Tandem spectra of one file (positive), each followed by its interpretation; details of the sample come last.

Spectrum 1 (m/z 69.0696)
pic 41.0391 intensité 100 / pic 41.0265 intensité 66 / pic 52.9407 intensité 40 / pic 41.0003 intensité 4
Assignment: Tentative composition C5H9+.

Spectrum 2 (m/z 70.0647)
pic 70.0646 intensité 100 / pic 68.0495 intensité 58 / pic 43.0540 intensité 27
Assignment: Ion formula C4H8N+; adduct and structure open.

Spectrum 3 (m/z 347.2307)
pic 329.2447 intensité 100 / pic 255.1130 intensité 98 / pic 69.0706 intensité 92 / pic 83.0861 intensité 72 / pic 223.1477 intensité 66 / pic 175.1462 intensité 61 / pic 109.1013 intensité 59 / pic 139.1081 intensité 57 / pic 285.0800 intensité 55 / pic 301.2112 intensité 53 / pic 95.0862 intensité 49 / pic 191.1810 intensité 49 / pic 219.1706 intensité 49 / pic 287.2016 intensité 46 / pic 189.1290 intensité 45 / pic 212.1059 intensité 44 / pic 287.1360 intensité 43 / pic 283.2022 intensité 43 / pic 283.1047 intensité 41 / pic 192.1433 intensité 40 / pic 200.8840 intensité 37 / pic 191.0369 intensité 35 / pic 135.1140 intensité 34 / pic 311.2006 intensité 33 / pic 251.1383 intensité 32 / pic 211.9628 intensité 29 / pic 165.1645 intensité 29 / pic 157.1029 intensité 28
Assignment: Low-mass fragments fit 165.1645 C12H21+, 109.1013 C8H13+, 95.0862 C7H11+, 83.0861 C6H11+, 69.0706 C5H9+. No formula scored well. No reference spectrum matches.

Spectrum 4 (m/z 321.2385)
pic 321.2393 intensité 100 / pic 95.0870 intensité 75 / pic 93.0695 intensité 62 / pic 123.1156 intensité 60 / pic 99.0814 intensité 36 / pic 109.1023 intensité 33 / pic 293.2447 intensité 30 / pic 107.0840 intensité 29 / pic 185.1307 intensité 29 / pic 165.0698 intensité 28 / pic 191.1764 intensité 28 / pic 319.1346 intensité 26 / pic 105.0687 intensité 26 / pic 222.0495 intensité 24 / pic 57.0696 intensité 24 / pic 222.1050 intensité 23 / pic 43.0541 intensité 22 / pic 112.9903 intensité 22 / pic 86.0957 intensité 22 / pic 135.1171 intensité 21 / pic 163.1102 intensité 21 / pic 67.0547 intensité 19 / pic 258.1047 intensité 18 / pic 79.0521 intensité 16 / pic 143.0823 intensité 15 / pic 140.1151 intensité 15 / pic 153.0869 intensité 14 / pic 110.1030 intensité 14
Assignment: Mass differences fit CO to 293.2447. Low-mass fragments fit 135.1171 C10H15+, 109.1023 C8H13+, 99.0814 C6H11O+, 93.0695 C7H9+, 86.0957 C5H12N+, 67.0547 C5H7+, 57.0696 C4H9+, 43.0541 C3H7+. No formula scored well. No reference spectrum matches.

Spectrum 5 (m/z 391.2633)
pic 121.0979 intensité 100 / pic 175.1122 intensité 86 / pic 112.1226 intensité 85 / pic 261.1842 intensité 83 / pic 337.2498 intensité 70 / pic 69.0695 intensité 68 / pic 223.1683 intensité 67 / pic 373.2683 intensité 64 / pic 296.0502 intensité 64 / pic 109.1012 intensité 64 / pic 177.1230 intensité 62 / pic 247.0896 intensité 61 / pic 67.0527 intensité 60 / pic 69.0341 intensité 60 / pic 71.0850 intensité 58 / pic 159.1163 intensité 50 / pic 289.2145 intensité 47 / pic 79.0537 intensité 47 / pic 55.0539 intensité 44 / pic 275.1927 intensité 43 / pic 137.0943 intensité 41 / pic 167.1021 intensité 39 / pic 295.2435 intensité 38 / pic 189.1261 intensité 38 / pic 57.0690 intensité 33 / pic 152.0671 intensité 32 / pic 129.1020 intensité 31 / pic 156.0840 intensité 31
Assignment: Low-mass fragments fit 159.1163 C12H15+, 109.1012 C8H13+, 79.0537 C6H7+, 71.0850 C5H11+, 69.0695 C5H9+, 69.0341 C4H5O+, 57.0690 C4H9+, 55.0539 C4H7+. No formula scored well. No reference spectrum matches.

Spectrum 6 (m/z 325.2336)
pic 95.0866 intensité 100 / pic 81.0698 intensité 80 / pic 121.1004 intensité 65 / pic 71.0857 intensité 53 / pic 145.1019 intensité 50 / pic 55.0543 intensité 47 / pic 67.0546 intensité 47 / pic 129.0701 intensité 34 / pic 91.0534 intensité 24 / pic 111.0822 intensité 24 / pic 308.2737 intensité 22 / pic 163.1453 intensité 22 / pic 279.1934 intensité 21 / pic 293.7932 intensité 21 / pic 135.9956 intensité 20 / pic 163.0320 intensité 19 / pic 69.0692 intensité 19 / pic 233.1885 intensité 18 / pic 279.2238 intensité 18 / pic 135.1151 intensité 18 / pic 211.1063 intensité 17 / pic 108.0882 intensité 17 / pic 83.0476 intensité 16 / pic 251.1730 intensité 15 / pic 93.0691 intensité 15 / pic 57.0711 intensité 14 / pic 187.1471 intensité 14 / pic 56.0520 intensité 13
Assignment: Low-mass fragments fit 95.0866 C7H11+, 81.0698 C6H9+, 71.0857 C5H11+, 69.0692 C5H9+, 67.0546 C5H7+, 55.0543 C4H7+. No formula scored well. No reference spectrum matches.

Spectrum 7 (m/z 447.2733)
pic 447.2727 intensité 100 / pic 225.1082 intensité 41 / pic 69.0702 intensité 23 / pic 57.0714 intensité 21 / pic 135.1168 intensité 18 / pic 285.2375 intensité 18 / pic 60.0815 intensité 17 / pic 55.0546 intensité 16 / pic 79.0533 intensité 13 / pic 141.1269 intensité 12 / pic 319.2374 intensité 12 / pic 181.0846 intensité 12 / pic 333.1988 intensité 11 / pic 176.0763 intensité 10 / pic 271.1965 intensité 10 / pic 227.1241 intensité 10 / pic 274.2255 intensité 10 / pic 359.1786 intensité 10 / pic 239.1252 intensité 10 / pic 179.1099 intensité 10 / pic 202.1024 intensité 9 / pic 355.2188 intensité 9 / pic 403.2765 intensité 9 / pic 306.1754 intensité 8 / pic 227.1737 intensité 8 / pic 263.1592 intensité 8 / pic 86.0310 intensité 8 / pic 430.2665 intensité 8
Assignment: Low-mass fragments fit 135.1168 C10H15+, 69.0702 C5H9+, 60.0815 C3H10N+, 55.0546 C4H7+. No formula scored well. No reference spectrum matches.

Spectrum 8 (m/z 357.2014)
pic 130.0484 intensité 100 / pic 357.2022 intensité 88 (C17H29N2O6+ (precursor)) / pic 95.0855 intensité 78 (C7H11+) / pic 293.1799 intensité 56 / pic 311.1853 intensité 47 / pic 101.0710 intensité 41 (C4H9N2O+) / pic 61.0405 intensité 41 / pic 199.1449 intensité 31 (C10H19N2O2+ (C7H10O4 lost)) / pic 161.1320 intensité 29 (C12H17+ (C5H12N2O6 lost)) / pic 129.0639 intensité 28 / pic 74.0958 intensité 28 (C4H12N+) / pic 91.0537 intensité 27 (C7H7+) / pic 57.0717 intensité 24 / pic 43.0535 intensité 23 (C3H7+) / pic 179.1030 intensité 23 (C6H15N2O4+ (C11H14O2 lost)) / pic 217.1955 intensité 22 (C16H25+ (CH4N2O6 lost)) / pic 310.1141 intensité 20 / pic 189.1600 intensité 20 (C9H21N2O2+ (C8H8O4 lost)) / pic 72.0798 intensité 20 (C4H10N+) / pic 93.0698 intensité 19 (C7H9+) / pic 237.0737 intensité 19 / pic 265.1972 intensité 19 / pic 85.1011 intensité 18 (C6H13+) / pic 320.8680 intensité 18 / pic 225.1193 intensité 17 / pic 293.1494 intensité 17 (C15H21N2O4+ (C2H8O2 lost)) / pic 193.1165 intensité 16 / pic 135.1139 intensité 16
Assignment: Tentative composition C17H29N2O6+. This spectrum alone may not be enough to confirm it.

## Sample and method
Species: Homo sapiens
Instrument: 6545 Q-TOF LC/MS
Title: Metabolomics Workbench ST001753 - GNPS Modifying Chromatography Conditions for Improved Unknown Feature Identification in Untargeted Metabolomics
Tags: GNPS
Accession: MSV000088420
